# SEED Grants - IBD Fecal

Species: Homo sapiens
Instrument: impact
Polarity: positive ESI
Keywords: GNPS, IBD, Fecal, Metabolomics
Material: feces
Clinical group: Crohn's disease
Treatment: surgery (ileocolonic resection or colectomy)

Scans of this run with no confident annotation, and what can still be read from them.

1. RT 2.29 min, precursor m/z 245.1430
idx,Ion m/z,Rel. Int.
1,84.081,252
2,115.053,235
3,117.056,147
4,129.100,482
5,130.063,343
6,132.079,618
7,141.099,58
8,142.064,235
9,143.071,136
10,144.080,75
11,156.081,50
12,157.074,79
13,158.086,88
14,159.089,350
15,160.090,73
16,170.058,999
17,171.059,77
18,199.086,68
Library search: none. No formula scored well. Low-mass fragments fit 84.081 C5H10N+. Often a marker: 84.081 (lysine or pipecolate immonium); isomers are possible.

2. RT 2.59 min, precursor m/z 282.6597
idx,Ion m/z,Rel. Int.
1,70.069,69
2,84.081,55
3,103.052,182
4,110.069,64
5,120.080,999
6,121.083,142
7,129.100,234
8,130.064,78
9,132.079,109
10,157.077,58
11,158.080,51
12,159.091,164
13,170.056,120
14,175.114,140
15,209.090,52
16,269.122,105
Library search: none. No formula scored well.

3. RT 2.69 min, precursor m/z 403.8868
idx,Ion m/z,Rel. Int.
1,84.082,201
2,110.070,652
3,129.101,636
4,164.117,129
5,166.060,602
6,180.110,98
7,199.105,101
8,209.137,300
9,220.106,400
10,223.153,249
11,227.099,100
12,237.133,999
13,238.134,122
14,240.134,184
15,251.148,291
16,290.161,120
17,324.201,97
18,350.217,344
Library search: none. No formula scored well.

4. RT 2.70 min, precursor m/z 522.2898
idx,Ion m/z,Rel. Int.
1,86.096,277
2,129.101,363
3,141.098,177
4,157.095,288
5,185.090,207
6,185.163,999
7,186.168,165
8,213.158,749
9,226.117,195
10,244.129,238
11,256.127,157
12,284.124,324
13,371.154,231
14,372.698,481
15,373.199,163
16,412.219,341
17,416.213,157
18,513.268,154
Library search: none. No formula scored well. Low-mass fragments fit 86.096 C5H12N+. Often a marker: 86.096 (leucine or isoleucine immonium); isomers are possible.

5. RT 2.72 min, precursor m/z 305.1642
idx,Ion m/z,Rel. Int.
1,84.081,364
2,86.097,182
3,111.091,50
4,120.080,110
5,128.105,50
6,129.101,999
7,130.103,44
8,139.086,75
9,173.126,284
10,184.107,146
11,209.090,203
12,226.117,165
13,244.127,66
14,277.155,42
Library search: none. No formula scored well. Low-mass fragments fit 120.080 C8H10N+, 111.091 C6H11N2+, 86.097 C5H12N+, 84.081 C5H10N+. Often a marker: 86.097 (leucine or isoleucine immonium), 84.081 (lysine or pipecolate immonium); isomers are possible.

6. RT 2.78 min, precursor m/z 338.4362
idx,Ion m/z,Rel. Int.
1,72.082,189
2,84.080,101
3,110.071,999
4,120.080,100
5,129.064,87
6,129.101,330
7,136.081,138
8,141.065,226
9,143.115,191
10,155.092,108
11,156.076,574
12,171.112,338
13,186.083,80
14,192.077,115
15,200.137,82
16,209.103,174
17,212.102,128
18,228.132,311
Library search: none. No formula scored well. Low-mass fragments fit 120.080 C8H10N+, 84.080 C5H10N+.

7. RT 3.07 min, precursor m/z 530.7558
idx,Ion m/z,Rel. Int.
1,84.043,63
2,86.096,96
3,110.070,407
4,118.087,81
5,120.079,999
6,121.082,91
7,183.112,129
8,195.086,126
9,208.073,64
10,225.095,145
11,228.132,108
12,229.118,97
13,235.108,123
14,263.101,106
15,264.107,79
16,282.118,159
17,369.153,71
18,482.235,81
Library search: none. No formula scored well. Low-mass fragments fit 118.087 C5H12NO2+, 86.096 C5H12N+, 84.043 C4H6NO+.

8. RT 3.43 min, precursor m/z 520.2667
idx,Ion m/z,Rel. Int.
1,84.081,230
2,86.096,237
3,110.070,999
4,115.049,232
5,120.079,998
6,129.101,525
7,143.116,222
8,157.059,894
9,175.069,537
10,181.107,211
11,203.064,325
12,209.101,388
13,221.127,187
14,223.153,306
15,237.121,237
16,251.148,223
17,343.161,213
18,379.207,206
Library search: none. No formula scored well. Low-mass fragments fit 86.096 C5H12N+, 84.081 C5H10N+. Often a marker: 86.096 (leucine or isoleucine immonium), 84.081 (lysine or pipecolate immonium); isomers are possible.

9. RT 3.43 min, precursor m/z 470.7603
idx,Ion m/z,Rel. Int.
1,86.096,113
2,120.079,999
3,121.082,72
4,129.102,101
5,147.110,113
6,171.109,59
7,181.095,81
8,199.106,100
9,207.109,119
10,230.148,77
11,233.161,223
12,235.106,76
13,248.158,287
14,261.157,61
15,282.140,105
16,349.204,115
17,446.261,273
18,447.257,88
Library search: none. No formula scored well. Low-mass fragments fit 86.096 C5H12N+.

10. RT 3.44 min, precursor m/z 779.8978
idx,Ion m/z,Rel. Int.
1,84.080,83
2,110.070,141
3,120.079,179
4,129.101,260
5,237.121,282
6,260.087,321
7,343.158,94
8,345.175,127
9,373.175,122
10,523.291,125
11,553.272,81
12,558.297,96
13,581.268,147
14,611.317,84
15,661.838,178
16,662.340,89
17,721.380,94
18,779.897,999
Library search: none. No formula scored well. Low-mass fragments fit 84.080 C5H10N+. Often a marker: 84.080 (lysine or pipecolate immonium); isomers are possible.

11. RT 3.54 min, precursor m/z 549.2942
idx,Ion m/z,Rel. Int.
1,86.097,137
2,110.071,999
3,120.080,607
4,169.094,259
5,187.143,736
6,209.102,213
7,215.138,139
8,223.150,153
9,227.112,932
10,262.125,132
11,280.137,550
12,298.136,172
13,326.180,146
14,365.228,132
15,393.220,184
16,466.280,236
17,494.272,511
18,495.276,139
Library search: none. No formula scored well. Low-mass fragments fit 120.080 C8H10N+. Often a marker: 120.080 (phenylalanine immonium); isomers are possible.

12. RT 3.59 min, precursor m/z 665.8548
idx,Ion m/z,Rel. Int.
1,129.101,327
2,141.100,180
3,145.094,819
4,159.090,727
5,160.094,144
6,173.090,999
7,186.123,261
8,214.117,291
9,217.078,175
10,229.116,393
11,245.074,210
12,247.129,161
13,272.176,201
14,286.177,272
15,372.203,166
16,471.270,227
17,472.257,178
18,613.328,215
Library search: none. No formula scored well.

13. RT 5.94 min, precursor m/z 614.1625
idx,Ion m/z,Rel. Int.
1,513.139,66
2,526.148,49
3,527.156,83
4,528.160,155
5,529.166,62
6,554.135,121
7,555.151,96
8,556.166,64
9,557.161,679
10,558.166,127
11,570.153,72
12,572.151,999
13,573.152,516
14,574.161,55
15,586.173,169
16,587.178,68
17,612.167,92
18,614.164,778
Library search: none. No formula scored well. Neutral losses: C2H2O to 572.151, C2H4O2 to 554.135, C3H2O3 to 528.160.
